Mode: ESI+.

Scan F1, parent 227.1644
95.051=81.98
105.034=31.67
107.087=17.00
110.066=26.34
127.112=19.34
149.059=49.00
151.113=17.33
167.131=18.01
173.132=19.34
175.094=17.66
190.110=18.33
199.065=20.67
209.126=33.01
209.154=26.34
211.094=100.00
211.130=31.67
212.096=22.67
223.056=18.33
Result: Best ion formula, uncertain: C13H23O3+. This scan alone may not settle the call. Much of the strong signal is not assigned to this ion. tR 266 s.

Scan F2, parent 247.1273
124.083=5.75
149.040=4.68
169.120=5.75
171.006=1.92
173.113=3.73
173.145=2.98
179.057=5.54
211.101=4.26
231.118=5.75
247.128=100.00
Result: Best ion formula, uncertain: C13H20NaO3+. This ion alone may not settle the call. tR 265 s.

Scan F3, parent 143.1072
97.102=67.24 [C7H13+ loss of CH2O2]
125.096=23.56 [C8H13O+ loss of H2O]
143.108=100.00 [C8H15O2+ precursor]
Result: Best ion formula, uncertain: C8H15O2+. Confidence 0.82. tR 267 s.

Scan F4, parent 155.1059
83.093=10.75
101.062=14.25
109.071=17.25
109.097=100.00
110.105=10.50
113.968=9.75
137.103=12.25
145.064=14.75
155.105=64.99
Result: Best ion formula, uncertain: C9H15O2+. This scan alone may not settle the call. tR 267 s.

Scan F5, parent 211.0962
84.960=2.17
91.058=2.49
105.033=27.88 [C7H5O+ benzoyl]
106.043=3.50
107.058=2.97
111.116=2.81
117.052=2.38
133.106=4.82
149.059=100.00 [C9H9O2+ loss of C2H6O2]
150.060=6.78
155.110=3.66
165.128=3.18
184.142=3.02
193.118=5.72
193.156=2.60
194.118=2.28
195.120=3.45
Result: [M+H]+ of C11H14O4, probably 2-(2-Hydroxyethoxy)ethyl benzoate, O=C(OCCOCCO)c1ccccc1. This scan alone may not settle the call. Confidence 0.75. tR 265 s.
Candidates for C11H14O4 [M+H]+, with the chance of each: 2-(2-Hydroxyethoxy)ethyl benzoate, O=C(OCCOCCO)c1ccccc1 (75%) | something else (25%)

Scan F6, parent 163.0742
105.034=19.90 [C7H5O+ loss of C3H6O]
106.032=6.69
163.075=100.00 [C10H11O2+ precursor]
Result: C10H11O2+; most likely C10H10O2 as [M+H]+. No structure assigned. This scan alone may not settle the call. Confidence 0.84. tR 280 s.
Candidates for C10H10O2 [M+H]+, with the chance of each: Benzoylacetone, CC(=O)CC(=O)c1ccccc1 (31%) | Allyl benzoate, C=CCOC(=O)c1ccccc1 (13%) | 1-(7-methoxycyclohepta-1,3,4,6-tetraen-1-yl)ethanone, COC1=CC=C=CC=C1C(C)=O (8%) | something else (48%)

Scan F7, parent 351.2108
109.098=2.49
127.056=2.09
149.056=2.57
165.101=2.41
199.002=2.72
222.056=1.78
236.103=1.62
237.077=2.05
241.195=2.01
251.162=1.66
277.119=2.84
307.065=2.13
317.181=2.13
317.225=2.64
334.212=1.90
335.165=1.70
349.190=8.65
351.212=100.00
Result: Best ion formula, uncertain: C18H32NaO5+. This ion alone may not settle the call. tR 263 s.

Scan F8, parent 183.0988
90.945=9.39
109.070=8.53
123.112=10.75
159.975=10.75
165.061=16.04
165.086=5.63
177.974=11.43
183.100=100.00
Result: Best ion formula, uncertain: C10H15O3+. This scan alone may not settle the call. tR 270 s.

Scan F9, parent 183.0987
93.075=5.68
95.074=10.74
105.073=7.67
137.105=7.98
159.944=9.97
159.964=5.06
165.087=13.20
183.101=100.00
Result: Best ion formula, uncertain: C10H15O3+. This scan alone may not settle the call. tR 276 s.

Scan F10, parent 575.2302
127.108=2.66
221.143=3.37
233.082=7.05 [C13H13O4+]
261.107=58.74 [C13H18NaO4+]
262.113=8.87
289.185=2.58
335.228=3.01
336.979=4.36
337.101=100.00 [C18H18NaO5+]
337.204=3.72
338.100=18.42
343.179=3.17
365.058=4.48
365.090=6.26 [C17H17O9+]
365.136=45.21
366.097=2.62
366.140=13.87
573.280=2.54
Result: C31H36NaO9+; most likely C31H36O9 as [M+Na]+. No structure assigned. This scan alone may not settle the call. Confidence 0.73. tR 274 s.

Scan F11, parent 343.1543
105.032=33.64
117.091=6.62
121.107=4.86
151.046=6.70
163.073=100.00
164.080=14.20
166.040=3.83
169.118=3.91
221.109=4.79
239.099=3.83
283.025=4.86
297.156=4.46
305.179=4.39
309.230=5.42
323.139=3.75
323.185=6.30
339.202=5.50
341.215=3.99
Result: Tentatively Di(propylene glycol) dibenzoate, CC(COCC(C)OC(=O)c1ccccc1)OC(=O)c1ccccc1 (C20H22O5, [M+H]+). Much of the strong signal is not assigned to this ion. tR 255 s.

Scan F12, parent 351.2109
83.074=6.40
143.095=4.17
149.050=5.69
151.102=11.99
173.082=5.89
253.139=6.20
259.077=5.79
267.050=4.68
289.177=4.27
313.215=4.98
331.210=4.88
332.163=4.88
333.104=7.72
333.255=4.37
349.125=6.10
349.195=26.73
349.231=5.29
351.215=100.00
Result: Best ion formula, uncertain: C18H32NaO5+. This ion alone may not settle the call. tR 265 s.

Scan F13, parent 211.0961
99.083=7.42
104.988=4.88
105.032=35.67 [C7H5O+ benzoyl]
106.032=7.14
107.089=6.85
113.051=5.82
123.045=5.45 [C7H7O2+ loss of C4H8O2]
149.060=100.00 [C9H9O2+ loss of C2H6O2]
150.045=4.51
150.067=13.81
151.067=5.82
164.105=8.17
175.106=4.32
175.149=8.17
193.087=5.16 [C11H13O3+ loss of H2O]
195.117=4.88
201.033=5.35
211.095=31.37 [C11H15O4+ precursor]
Result: [M+H]+ of C11H14O4, probably 2-(2-Hydroxyethoxy)ethyl benzoate, O=C(OCCOCCO)c1ccccc1. This scan alone may not settle the call. Confidence 0.76. tR 262 s.
Candidates for C11H14O4 [M+H]+, with the chance of each: 2-(2-Hydroxyethoxy)ethyl benzoate, O=C(OCCOCCO)c1ccccc1 (76%) | something else (24%)

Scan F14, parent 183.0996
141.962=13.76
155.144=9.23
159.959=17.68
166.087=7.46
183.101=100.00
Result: Best ion formula, uncertain: C10H15O3+. This scan alone may not settle the call. tR 268 s.

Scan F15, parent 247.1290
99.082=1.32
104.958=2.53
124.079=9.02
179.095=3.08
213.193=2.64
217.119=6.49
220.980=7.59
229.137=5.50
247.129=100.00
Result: Mass differences fit CH2O to 217.119. Low-mass fragments fit 99.082 C6H11O+. tR 267 s.

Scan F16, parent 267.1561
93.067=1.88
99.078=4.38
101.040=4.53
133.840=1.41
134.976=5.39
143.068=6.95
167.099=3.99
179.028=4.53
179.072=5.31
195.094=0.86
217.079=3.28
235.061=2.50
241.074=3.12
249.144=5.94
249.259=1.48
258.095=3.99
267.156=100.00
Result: Best ion formula, uncertain: C15H23O4+. This scan alone may not settle the call. tR 271 s.

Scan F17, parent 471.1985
173.081=2.61
183.096=2.17
191.092=2.86
233.076=36.67 [C11H14NaO4+]
234.073=4.29
238.085=2.94
259.027=2.79
259.091=53.76 [C13H16NaO4+]
260.098=10.61
261.109=100.00
262.112=15.71
263.117=4.37
273.182=2.72
333.078=2.42
363.224=2.97
394.153=2.28
469.152=2.24
469.232=3.96
Result: C24H32NaO8+; most likely C24H32O8 as [M+Na]+. No structure assigned. This scan alone may not settle the call. Confidence 0.77. tR 255 s.

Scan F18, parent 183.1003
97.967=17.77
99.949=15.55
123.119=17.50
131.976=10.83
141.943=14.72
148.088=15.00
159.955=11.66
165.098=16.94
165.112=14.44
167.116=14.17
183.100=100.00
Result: Best ion formula, uncertain: C10H15O3+. This scan alone may not settle the call. tR 282 s.

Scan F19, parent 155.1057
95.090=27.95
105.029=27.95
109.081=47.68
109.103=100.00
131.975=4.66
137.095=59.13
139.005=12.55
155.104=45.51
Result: Best ion formula, uncertain: C9H15O2+. tR 271 s.

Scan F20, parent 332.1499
100.090=4.97
105.035=3.87
123.120=4.42
124.040=4.35 [C6H6NO2+]
149.059=100.00 [C9H9O2+ loss of C9H13NO3]
150.062=12.02
158.125=4.15
177.081=5.80
184.143=4.42
193.086=4.42 [C11H13O3+ loss of C7H9NO2]
270.005=4.84
279.173=4.15
283.162=4.35
294.213=7.12
295.225=4.01
312.222=5.25
313.212=6.15
315.122=5.04 [C18H19O5+ loss of NH3]
Result: Best ion formula, uncertain: C18H22NO5+. Confidence 0.58. tR 264 s.

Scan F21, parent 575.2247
233.060=3.06
259.076=3.77
259.097=5.87
260.103=2.41
261.107=43.65 [C13H18NaO4+]
262.105=4.88
335.190=3.77
335.225=7.20 [C20H31O4+]
336.233=3.12
337.043=10.20
337.102=100.00 [C18H18NaO5+]
338.107=24.33
339.110=2.69
365.044=3.03
365.133=45.14 [C20H22NaO5+]
366.131=7.76
521.351=2.29
555.296=2.38
Result: C31H36NaO9+; most likely C31H36O9 as [M+Na]+. No structure assigned. This scan alone may not settle the call. Confidence 0.71. tR 279 s.

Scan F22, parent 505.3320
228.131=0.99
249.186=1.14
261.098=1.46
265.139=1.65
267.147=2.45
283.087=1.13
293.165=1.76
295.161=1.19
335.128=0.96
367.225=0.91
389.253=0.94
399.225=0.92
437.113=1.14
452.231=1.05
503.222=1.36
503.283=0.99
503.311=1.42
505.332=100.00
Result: Composition C24H50NaO9+; not identified further. This ion alone may not settle the call. tR 263 s.

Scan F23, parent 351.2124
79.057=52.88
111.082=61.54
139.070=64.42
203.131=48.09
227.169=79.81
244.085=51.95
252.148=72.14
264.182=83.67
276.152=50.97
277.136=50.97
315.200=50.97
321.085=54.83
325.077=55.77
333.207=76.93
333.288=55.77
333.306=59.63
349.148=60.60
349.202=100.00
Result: Best ion formula, uncertain: C18H32NaO5+. This ion alone may not settle the call. Much of the strong signal is not assigned to this ion. tR 273 s.

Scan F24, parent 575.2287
179.103=2.02
215.024=2.24
233.072=4.75
259.099=2.20
261.110=59.91
262.113=17.08
265.129=3.04
335.234=2.64
336.980=2.39
337.104=100.00
337.176=2.11
338.105=20.56
339.097=3.48
365.134=35.47
365.183=4.01 [C16H29O9+]
366.113=5.22
366.140=7.51
501.241=2.14
Result: C31H36NaO9+; most likely C31H36O9 as [M+Na]+. No structure assigned. Confidence 0.77. tR 272 s.

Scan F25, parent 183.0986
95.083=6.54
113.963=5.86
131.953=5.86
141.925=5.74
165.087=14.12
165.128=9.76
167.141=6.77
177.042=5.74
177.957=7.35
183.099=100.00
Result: Best ion formula, uncertain: C10H15O3+. This scan alone may not settle the call. tR 271 s.

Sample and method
Source given for the study: environmental samples
MS platform: maXis
Method: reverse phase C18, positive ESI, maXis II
Setting: temperate forest facility
Material: soil swab near human cadaver
Treatment: cadaver decomposition
Data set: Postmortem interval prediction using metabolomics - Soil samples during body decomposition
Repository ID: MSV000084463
